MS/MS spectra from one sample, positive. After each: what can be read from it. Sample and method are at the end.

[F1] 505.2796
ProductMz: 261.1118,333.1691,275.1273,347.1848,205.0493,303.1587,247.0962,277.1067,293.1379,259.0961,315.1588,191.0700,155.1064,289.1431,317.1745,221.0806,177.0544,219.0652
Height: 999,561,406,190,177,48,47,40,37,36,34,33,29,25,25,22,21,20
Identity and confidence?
Tentative composition C28H41O8+. Retention 404 s.
Peak assignments: 347.1848 C20H27O5+; 333.1691 C19H25O5+; 303.1587 C18H23O4+; 277.1067 C15H17O5+; 275.1273 C16H19O4+; 261.1118 C15H17O4+; 247.0962 C14H15O4+; 205.0493 C11H9O4+

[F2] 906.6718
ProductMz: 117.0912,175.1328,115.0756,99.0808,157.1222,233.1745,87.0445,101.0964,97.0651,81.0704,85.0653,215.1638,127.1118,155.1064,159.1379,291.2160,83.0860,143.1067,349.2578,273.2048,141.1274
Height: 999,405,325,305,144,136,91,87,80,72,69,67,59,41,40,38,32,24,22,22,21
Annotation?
Ion C45H96NO16+, likely [M+NH4]+ of C45H92O16; structure open. Likely class: Organooxygen compounds. Retention 404 s.
Candidates for C45H92O16 [M+NH4]+, with the chance of each: 47% CC(O)COC(C)COC(C)COC(C)COC(C)COC(C)COC(C)COC(C)COC(C)COC(C)COC(C)COC(C)COC(C)COC(C)COC(C)CO; 3% OCCCOCCCOCCCOCCCOCCCOCCCOCCCOCCCOCCCOCCCOCCCOCCCOCCCOCCCOCCCO (in silico); 50% none of these
Peak assignments: 233.1745 C12H25O4+; 215.1638 C12H23O3+; 175.1328 C9H19O3+; 159.1379 C9H19O2+; 157.1222 C9H17O2+; 155.1064 C9H15O2+; 127.1118 C8H15O+; 117.0912 C6H13O2+; 115.0756 C6H11O2+; 101.0964 C6H13O+; 99.0808 C6H11O+; 97.0651 C6H9O+; 87.0445 C4H7O2+; 85.0653 C5H9O+; 81.0704 C6H9+

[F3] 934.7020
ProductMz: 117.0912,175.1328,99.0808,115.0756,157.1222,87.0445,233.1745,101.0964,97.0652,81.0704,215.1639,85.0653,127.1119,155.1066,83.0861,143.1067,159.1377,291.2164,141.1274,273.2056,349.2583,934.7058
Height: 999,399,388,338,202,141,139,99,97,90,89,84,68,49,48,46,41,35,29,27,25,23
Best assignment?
Tentative composition C47H100NO16+. Retention 405 s.
Peak assignments: 934.7058 C47H100NO16+ precursor; 233.1745 C12H25O4+; 215.1639 C12H23O3+; 175.1328 C9H19O3+; 159.1377 C9H19O2+; 157.1222 C9H17O2+; 155.1066 C9H15O2+; 143.1067 C8H15O2+; 127.1119 C8H15O+; 117.0912 C6H13O2+; 115.0756 C6H11O2+; 101.0964 C6H13O+; 99.0808 C6H11O+; 97.0652 C6H9O+; 87.0445 C4H7O2+; 85.0653 C5H9O+; 83.0861 C6H11+; 81.0704 C6H9+

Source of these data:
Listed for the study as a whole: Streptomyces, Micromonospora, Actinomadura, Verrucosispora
MS platform: Q Exactive
Study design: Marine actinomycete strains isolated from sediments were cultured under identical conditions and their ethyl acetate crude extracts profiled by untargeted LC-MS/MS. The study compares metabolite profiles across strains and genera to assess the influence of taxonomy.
This injection: strain: PTE-011; extract: ethyl acetate; medium: medium A1; material: bacterial culture crude extract; time: 7 days; method: Q Exactive, C18, positive mode
Title: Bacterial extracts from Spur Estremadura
